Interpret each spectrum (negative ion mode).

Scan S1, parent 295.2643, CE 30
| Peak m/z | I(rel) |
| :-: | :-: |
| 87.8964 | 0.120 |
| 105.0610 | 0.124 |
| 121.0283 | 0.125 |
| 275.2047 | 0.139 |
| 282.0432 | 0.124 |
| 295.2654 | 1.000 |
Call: Composition C19H35O2-; not identified further. This scan alone may not settle the call. The spectrum may be mixed. Eluted at 175 s.

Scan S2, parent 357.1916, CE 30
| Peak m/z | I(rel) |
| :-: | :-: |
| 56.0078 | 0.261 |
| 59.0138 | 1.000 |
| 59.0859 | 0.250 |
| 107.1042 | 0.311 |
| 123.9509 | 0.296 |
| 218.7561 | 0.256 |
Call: Tentative composition C18H29O7-. Eluted at 176 s.
Assigned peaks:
59.0138 C2H3O2-
59.0859 C4H11-

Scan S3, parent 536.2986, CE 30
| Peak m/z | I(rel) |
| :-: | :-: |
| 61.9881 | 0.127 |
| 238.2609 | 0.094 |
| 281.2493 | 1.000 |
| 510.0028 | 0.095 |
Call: Tentative composition C25H47NO9P-. Eluted at 176 s.
Assigned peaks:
281.2493 C18H33O2-

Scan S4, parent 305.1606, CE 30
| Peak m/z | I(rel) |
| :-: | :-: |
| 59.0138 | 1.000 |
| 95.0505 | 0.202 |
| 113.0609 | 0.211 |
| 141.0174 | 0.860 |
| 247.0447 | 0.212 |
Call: Tentative composition C14H25O7-. This scan alone may not settle the call. The spectrum may be mixed. Eluted at 175 s.
Assigned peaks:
59.0138 C2H3O2-
95.0505 C6H7O-
113.0609 C6H9O2-

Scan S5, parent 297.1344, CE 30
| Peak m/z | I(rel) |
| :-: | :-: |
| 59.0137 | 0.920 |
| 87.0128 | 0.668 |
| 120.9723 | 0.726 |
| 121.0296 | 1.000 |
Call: Tentative composition C15H21O6-. This scan alone may not settle the call. The spectrum may be mixed. Eluted at 175 s.
Assigned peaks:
59.0137 C2H3O2-
121.0296 C7H5O2-

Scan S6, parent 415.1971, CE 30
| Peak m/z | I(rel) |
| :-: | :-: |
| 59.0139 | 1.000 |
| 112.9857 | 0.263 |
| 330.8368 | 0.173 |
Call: Tentative composition C20H31O9-. This scan alone may not settle the call. The spectrum may be mixed. Eluted at 175 s.
Assigned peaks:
59.0139 C2H3O2-

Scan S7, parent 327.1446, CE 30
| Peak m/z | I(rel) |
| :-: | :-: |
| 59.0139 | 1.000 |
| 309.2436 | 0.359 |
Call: Composition C16H23O7-; not identified further. This scan alone may not settle the call. The spectrum may be mixed. Eluted at 176 s.
Assigned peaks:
59.0139 C2H3O2-

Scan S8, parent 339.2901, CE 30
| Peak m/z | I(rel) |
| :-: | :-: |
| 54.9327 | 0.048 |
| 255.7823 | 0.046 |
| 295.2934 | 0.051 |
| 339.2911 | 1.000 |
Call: Tentative composition C21H39O3-. Eluted at 177 s.

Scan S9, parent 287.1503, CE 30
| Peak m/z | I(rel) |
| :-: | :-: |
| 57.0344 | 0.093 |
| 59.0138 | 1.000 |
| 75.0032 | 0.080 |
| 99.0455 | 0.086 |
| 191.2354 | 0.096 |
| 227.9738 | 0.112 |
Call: Tentative composition C14H23O6-. The spectrum may be mixed. Eluted at 175 s.
Assigned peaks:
57.0344 C3H5O-
59.0138 C2H3O2-
99.0455 C5H7O2-

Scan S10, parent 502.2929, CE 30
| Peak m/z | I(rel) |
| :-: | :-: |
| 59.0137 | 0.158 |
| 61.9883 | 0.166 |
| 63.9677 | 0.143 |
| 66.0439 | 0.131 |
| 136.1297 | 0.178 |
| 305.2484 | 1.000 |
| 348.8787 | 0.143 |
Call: Not annotated. Eluted at 177 s.

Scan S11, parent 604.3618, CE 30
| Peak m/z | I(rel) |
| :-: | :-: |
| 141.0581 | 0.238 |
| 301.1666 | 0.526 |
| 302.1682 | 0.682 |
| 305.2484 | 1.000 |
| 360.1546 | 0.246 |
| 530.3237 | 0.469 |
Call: C30H55NO9P-; most likely C28H52NO7P as [M+CH3COO]-. No structure assigned. Likely class: Glycerophospholipids. This scan alone may not settle the call. The spectrum may be mixed. Eluted at 176 s.
Assigned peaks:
141.0581 C10H7N-•
301.1666 C15H25O6-
305.2484 C20H33O2-
530.3237 C27H49NO7P- (loss of C3H6O2)

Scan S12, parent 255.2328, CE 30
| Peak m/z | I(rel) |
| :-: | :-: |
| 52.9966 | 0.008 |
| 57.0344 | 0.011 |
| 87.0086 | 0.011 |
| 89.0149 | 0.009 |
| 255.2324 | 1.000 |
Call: Composition C16H31O2-; not identified further. Eluted at 177 s.

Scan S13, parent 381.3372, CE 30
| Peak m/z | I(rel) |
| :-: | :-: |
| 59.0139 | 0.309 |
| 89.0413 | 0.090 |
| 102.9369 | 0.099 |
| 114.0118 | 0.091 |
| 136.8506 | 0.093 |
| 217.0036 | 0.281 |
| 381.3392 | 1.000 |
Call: Tentative composition C24H45O3-. This scan alone may not settle the call. The spectrum may be mixed. Eluted at 178 s.

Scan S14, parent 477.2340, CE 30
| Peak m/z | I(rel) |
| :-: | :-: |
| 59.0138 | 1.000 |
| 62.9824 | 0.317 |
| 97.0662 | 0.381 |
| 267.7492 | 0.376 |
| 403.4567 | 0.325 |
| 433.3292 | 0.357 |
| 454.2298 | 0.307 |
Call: Tentative composition C22H37O11-. This scan alone may not settle the call. Some main peaks are unassigned, so the spectrum may be mixed. The spectrum may be mixed. Eluted at 178 s.

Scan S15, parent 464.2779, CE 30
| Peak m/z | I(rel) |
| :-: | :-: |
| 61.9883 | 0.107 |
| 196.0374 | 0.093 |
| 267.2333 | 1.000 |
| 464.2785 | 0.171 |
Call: Tentative composition C22H43NO7P-. Likely class: Glycerophospholipids. Eluted at 178 s.
Assigned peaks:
196.0374 C5H11NO5P-
267.2333 C17H31O2-
464.2785 precursor

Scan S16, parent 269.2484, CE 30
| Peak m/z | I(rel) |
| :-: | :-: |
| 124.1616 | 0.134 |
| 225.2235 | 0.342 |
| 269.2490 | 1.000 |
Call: Composition C17H33O2-; not identified further. This scan alone may not settle the call. The spectrum may be mixed. Eluted at 176 s.

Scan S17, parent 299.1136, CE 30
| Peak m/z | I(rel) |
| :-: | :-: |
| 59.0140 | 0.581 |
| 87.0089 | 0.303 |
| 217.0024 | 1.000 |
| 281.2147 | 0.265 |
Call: Tentative composition C14H19O7-. This scan alone may not settle the call. The spectrum may be mixed. Eluted at 176 s.

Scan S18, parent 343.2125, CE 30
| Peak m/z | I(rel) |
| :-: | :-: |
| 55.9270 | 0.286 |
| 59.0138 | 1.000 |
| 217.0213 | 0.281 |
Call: Tentative composition C18H31O6-. The spectrum may be mixed. Eluted at 177 s.
Assigned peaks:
59.0138 C2H3O2-

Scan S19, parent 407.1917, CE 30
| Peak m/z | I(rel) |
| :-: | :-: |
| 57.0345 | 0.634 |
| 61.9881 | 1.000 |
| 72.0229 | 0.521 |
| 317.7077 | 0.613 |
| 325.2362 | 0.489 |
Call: Tentative composition C18H31O10-. This scan alone may not settle the call. Some main peaks are unassigned, so the spectrum may be mixed. Eluted at 177 s.

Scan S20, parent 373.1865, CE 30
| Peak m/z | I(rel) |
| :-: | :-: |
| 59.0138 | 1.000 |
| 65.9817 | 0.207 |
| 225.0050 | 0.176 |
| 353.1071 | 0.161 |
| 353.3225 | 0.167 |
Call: Tentative composition C18H29O8-. Eluted at 177 s.
Assigned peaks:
59.0138 C2H3O2-

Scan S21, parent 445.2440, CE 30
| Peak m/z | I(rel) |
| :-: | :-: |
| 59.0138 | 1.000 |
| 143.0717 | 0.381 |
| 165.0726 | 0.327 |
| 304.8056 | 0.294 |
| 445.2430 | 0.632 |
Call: Tentative composition C22H37O9-. This scan alone may not settle the call. The spectrum may be mixed. Eluted at 178 s.
Assigned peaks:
59.0138 C2H3O2-
143.0717 C7H11O3-
445.2430 precursor

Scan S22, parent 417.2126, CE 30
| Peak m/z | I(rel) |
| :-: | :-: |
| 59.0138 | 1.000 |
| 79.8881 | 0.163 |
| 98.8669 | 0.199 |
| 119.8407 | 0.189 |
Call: Tentative composition C20H33O9-. Eluted at 176 s.
Assigned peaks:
59.0138 C2H3O2-

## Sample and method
Species: Caenorhabditis elegans
MS platform: Thermo Orbitrap ID-X Tribrid
Genotype: osm-8(dr170) mutant
Medium: NGM plates with OP50, 51 mM NaCl
Material: whole worms (day 1 adults)
Time: day 1 adult
Method: negative mode lipidomics, C18
Run details: sample source: C.Elegans tissue
Dataset: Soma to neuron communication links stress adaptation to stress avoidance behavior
